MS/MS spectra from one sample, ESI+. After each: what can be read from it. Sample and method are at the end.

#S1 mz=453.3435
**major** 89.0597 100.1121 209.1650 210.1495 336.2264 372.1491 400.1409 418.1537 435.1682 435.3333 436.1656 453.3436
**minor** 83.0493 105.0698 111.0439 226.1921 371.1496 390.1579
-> Tentative composition C24H45N4O4+. Estimated probability 0.70. Eluted at 4.5 min.
Annotated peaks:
  m/z 453.3436 C24H45N4O4+ (precursor)
  m/z 435.3333 C24H43N4O3+
  m/z 226.1921 C12H24N3O+
  m/z 210.1495 C12H20NO2+
  m/z 209.1650 C12H21N2O+
  m/z 111.0439 C6H7O2+
  m/z 105.0698 C8H9+
  m/z 100.1121 C6H14N+
  m/z 83.0493 C5H7O+

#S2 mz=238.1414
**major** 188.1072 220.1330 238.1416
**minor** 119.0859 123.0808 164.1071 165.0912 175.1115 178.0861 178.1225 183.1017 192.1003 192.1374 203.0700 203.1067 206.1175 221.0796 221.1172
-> Ion formula C11H21NNaO3+; adduct and structure open. Another ion of the same compound would help confirm this. Eluted at 5.7 min.

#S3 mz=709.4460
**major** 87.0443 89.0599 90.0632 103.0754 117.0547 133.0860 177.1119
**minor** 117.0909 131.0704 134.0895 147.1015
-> By mass alone: 147.1015 C7H15O3+, 133.0860 C6H13O3+, 131.0704 C6H11O3+, 117.0547 C5H9O3+, 103.0754 C5H11O2+, 89.0599 C4H9O2+, 87.0443 C4H7O2+. Possible markers: 133.0860 (polyethylene glycol unit), 89.0599 (polyethylene glycol unit). Eluted at 6.0 min.

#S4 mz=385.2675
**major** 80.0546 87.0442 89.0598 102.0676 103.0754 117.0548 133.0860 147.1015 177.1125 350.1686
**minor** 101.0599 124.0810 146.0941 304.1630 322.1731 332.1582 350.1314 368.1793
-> By mass alone: 147.1015 C7H15O3+, 133.0860 C6H13O3+, 117.0548 C5H9O3+, 103.0754 C5H11O2+, 89.0598 C4H9O2+, 87.0442 C4H7O2+. Possible markers: 133.0860 (polyethylene glycol unit), 89.0598 (polyethylene glycol unit). Eluted at 6.0 min.

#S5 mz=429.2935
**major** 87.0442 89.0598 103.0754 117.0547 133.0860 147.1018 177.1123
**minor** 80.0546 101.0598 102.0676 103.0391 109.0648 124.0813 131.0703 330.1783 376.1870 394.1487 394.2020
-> By mass alone: 147.1018 C7H15O3+, 133.0860 C6H13O3+, 117.0547 C5H9O3+, 103.0754 C5H11O2+, 103.0391 C4H7O3+, 101.0598 C5H9O2+, 89.0598 C4H9O2+, 87.0442 C4H7O2+. Possible markers: 133.0860 (polyethylene glycol unit), 89.0598 (polyethylene glycol unit). Eluted at 6.2 min.

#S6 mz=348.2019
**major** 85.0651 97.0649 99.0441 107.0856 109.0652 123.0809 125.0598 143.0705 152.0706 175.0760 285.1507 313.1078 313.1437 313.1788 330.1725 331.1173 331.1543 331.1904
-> Tentative composition C16H30NO7+. Another ion of the same compound would help confirm this. Estimated probability 0.68. Eluted at 6.5 min.
Annotated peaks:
  m/z 175.0760 C11H11O2+
  m/z 152.0706 C8H10NO2+
  m/z 143.0705 C7H11O3+
  m/z 125.0598 C7H9O2+
  m/z 123.0809 C8H11O+
  m/z 109.0652 C7H9O+
  m/z 107.0856 C8H11+
  m/z 99.0441 C5H7O2+
  m/z 97.0649 C6H9O+
  m/z 85.0651 C5H9O+

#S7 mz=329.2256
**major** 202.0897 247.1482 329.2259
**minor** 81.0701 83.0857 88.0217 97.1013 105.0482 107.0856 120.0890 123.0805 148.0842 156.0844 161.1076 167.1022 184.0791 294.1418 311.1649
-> Formula candidates: C17H33N2O2S+, score 0.54. If right, neutral C17H32N2O2S, [M+H]+. Assuming C17H33N2O2S+: main product ions: 247.1482 C11H23N2O2S+, 202.0897 C9H16NO2S+, 184.0791 C9H14NOS+, 161.1076 C10H13N2+, 156.0844 C8H14NS+, 123.0805 C8H11O+, 107.0856 C8H11+, 105.0482 C3H9N2S+, 97.1013 C7H13+, 88.0217 C3H6NS+, 83.0857 C6H11+, 81.0701 C6H9+. Eluted at 6.6 min.

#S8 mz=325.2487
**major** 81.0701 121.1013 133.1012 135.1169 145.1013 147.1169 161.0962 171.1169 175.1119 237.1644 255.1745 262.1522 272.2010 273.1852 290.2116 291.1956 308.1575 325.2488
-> Tentative composition C18H33N2O3+. Another ion of the same compound would help confirm this. Estimated probability 0.57. Eluted at 6.7 min.
Annotated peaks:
  m/z 325.2488 C18H33N2O3+ (precursor)
  m/z 290.2116 C18H28NO2+
  m/z 272.2010 C18H26NO+
  m/z 175.1119 C12H15O+
  m/z 171.1169 C13H15+
  m/z 161.0962 C11H13O+
  m/z 147.1169 C11H15+
  m/z 145.1013 C11H13+
  m/z 135.1169 C10H15+
  m/z 133.1012 C10H13+
  m/z 121.1013 C9H13+
  m/z 81.0701 C6H9+

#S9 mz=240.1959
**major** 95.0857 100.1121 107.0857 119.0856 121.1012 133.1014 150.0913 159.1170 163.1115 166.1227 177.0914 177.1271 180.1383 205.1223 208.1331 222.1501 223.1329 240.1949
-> Tentative composition C14H26NO2+. Eluted at 6.8 min.

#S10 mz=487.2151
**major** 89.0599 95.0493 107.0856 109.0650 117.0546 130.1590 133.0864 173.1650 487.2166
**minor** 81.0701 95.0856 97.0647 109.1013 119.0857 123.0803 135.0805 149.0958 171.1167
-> Ion formula C21H36NaO11+; adduct and structure open. Another ion of the same compound would help confirm this. Eluted at 7.1 min.

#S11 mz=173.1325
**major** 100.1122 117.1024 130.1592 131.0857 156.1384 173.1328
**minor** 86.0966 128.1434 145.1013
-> Ion formula C13H17+; adduct and structure open. A better scan would help confirm this. Much of the strong signal is not assigned to this ion. Eluted at 7.2 min.

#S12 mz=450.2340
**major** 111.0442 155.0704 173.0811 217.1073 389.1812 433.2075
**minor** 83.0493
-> Likely 1,4,7,14,17,20-hexaoxacyclohexacosane-8,13,21,26-tetrone, O=C1CCCCC(=O)OCCOCCOC(=O)CCCCC(=O)OCCOCCO1 (C20H32O10, [M+NH4]+). Likely class: Carboxylic acids and derivatives. Estimated probability 0.73. Eluted at 7.4 min.
Ranked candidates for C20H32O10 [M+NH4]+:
  0.73 1,4,7,14,17,20-hexaoxacyclohexacosane-8,13,21,26-tetrone, O=C1CCCCC(=O)OCCOCCOC(=O)CCCCC(=O)OCCOCCO1
  0.27 something else
Annotated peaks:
  m/z 433.2075 C20H33O10+
  m/z 389.1812 C18H29O9+
  m/z 217.1073 C10H17O5+
  m/z 173.0811 C8H13O4+
  m/z 155.0704 C8H11O3+
  m/z 111.0442 C6H7O2+
  m/z 83.0493 C5H7O+

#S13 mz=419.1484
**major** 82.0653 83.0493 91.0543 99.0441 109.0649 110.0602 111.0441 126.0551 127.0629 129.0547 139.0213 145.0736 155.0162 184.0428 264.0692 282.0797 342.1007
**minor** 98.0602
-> Tentative composition C17H27N2O8S+. Estimated probability 0.54. Eluted at 7.4 min.
Annotated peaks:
  m/z 342.1007 C15H20NO6S+
  m/z 282.0797 C13H16NO4S+
  m/z 184.0428 C8H10NO2S+
  m/z 155.0162 C7H7O2S+
  m/z 139.0213 C7H7OS+
  m/z 129.0547 C6H9O3+
  m/z 126.0551 C6H8NO2+
  m/z 111.0441 C6H7O2+
  m/z 110.0602 C6H8NO+
  m/z 109.0649 C7H9O+
  m/z 99.0441 C5H7O2+
  m/z 98.0602 C5H8NO+
  m/z 91.0543 C7H7+
  m/z 83.0493 C5H7O+
  m/z 82.0653 C5H8N+

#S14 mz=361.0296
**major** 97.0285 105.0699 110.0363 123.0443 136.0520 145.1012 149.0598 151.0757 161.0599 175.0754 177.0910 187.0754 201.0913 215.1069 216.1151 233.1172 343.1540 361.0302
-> By mass alone: 151.0757 C9H11O2+, 145.1012 C11H13+, 123.0443 C7H7O2+, 105.0699 C8H9+, 97.0285 C5H5O2+. Eluted at 7.5 min.

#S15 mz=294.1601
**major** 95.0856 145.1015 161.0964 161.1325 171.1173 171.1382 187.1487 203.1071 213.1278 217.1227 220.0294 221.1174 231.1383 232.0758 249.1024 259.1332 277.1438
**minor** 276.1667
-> Tentative composition C18H20N3O+. This spectrum alone may not be enough to confirm it. Eluted at 7.5 min.

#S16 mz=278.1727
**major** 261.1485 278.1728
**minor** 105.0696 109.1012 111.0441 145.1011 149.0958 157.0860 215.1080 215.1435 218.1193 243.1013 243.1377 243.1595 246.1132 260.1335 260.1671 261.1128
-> Ion formula C14H25NNaO3+; adduct and structure open. Another ion of the same compound would help confirm this. Eluted at 7.7 min.

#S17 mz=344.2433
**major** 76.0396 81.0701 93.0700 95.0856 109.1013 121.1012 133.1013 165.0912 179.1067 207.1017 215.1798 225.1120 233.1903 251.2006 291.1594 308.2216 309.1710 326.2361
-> Likely formula C18H33NO5 ([M+H]+, ion C18H34NO5+). Likely class: Carboxylic acids and derivatives. Estimated probability 0.95. Eluted at 7.7 min.
Ranked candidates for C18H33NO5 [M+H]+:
  0.11 O=C(O)CNC(=O)CCCCCCCCC(=O)CCCCCCO (in silico)
  0.89 something else
Annotated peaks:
  m/z 308.2216 C18H30NO3+
  m/z 251.2006 C16H27O2+
  m/z 233.1903 C16H25O+
  m/z 215.1798 C16H23+
  m/z 179.1067 C11H15O2+
  m/z 165.0912 C10H13O2+
  m/z 133.1013 C10H13+
  m/z 121.1012 C9H13+
  m/z 109.1013 C8H13+
  m/z 95.0856 C7H11+
  m/z 93.0700 C7H9+
  m/z 81.0701 C6H9+
  m/z 76.0396 C2H6NO2+

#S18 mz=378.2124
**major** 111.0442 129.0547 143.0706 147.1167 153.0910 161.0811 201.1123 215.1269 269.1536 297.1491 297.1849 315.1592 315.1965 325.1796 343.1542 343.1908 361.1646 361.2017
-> Likely formula C17H28O8 ([M+NH4]+, ion C17H32NO8+). A better scan would help confirm this. Estimated probability 0.93. Eluted at 7.9 min.
Annotated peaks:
  m/z 201.1123 C10H17O4+
  m/z 161.0811 C7H13O4+
  m/z 153.0910 C9H13O2+
  m/z 147.1167 C11H15+
  m/z 143.0706 C7H11O3+
  m/z 129.0547 C6H9O3+
  m/z 111.0442 C6H7O2+

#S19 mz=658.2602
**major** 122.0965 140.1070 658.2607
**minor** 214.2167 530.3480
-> By mass alone: 140.1070 C8H14NO+, 122.0965 C8H12N+. Eluted at 8.2 min.

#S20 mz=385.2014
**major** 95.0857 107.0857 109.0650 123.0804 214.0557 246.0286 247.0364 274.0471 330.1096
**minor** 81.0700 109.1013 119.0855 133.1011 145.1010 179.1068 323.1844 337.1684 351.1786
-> Tentative composition C23H29O5+. May be an in-source fragment. Much of the strong signal is not assigned to this ion. Eluted at 8.2 min.

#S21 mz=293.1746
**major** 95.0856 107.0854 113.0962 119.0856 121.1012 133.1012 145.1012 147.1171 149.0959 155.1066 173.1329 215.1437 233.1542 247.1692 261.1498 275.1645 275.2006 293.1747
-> Ion formula C17H25O4+; adduct and structure open. A better scan would help confirm this. Estimated probability 0.97. Eluted at 8.3 min.
Annotated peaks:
  m/z 293.1747 C17H25O4+ (precursor)
  m/z 275.1645 C17H23O3+
  m/z 247.1692 C16H23O2+
  m/z 233.1542 C15H21O2+
  m/z 215.1437 C15H19O+
  m/z 173.1329 C13H17+
  m/z 155.1066 C9H15O2+
  m/z 149.0959 C10H13O+
  m/z 147.1171 C11H15+
  m/z 145.1012 C11H13+
  m/z 133.1012 C10H13+
  m/z 121.1012 C9H13+
  m/z 119.0856 C9H11+
  m/z 113.0962 C7H13O+
  m/z 107.0854 C8H11+
  m/z 95.0856 C7H11+

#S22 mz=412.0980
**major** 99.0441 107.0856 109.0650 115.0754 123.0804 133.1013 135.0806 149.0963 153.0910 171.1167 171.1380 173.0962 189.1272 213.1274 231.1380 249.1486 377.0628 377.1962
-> By mass alone: 171.1380 C10H19O2+, 171.1167 C13H15+, 149.0963 C10H13O+, 135.0806 C9H11O+, 133.1013 C10H13+, 123.0804 C8H11O+, 115.0754 C6H11O2+, 109.0650 C7H9O+, 107.0856 C8H11+, 99.0441 C5H7O2+. Eluted at 8.3 min.

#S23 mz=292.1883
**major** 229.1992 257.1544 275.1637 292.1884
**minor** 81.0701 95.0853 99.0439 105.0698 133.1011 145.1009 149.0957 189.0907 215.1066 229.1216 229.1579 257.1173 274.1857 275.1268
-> Ion formula C15H27NNaO3+; adduct and structure open. Another ion of the same compound would help confirm this. Eluted at 8.4 min.

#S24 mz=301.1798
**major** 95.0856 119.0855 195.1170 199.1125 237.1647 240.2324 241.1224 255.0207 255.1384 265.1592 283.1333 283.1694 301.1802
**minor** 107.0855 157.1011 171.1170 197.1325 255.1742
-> Ion formula C19H25O3+; adduct and structure open. Estimated probability 1.00. Eluted at 8.4 min.
Annotated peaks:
  m/z 301.1802 C19H25O3+ (precursor)
  m/z 283.1694 C19H23O2+
  m/z 265.1592 C19H21O+
  m/z 255.1742 C18H23O+
  m/z 255.1384 C17H19O2+
  m/z 241.1224 C16H17O2+
  m/z 237.1647 C18H21+
  m/z 199.1125 C14H15O+
  m/z 197.1325 C15H17+
  m/z 195.1170 C15H15+
  m/z 171.1170 C13H15+
  m/z 157.1011 C12H13+
  m/z 119.0855 C9H11+
  m/z 107.0855 C8H11+
  m/z 95.0856 C7H11+

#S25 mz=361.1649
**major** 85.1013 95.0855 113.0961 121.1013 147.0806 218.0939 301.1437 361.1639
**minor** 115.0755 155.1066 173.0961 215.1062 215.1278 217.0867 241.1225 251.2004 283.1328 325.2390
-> Likely formula C20H24O6 ([M+H]+, ion C20H25O6+). Estimated probability 0.84. Eluted at 8.5 min.
Annotated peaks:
  m/z 361.1639 C20H25O6+ (precursor)
  m/z 301.1437 C18H21O4+
  m/z 283.1328 C18H19O3+
  m/z 241.1225 C16H17O2+
  m/z 218.0939 C13H14O3+•
  m/z 217.0867 C13H13O3+
  m/z 215.1278 C11H19O4+
  m/z 215.1062 C14H15O2+
  m/z 173.0961 C12H13O+
  m/z 155.1066 C9H15O2+
  m/z 147.0806 C10H11O+
  m/z 121.1013 C9H13+
  m/z 115.0755 C6H11O2+
  m/z 113.0961 C7H13O+
  m/z 95.0855 C7H11+
  m/z 85.1013 C6H13+

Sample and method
Source given for the study: Ocean Environmental Samples
Acquired on: Q Exactive
Method: Q Exactive LC-MS
Data set: 220420 PlumesBlooms EnvMetabOrbi
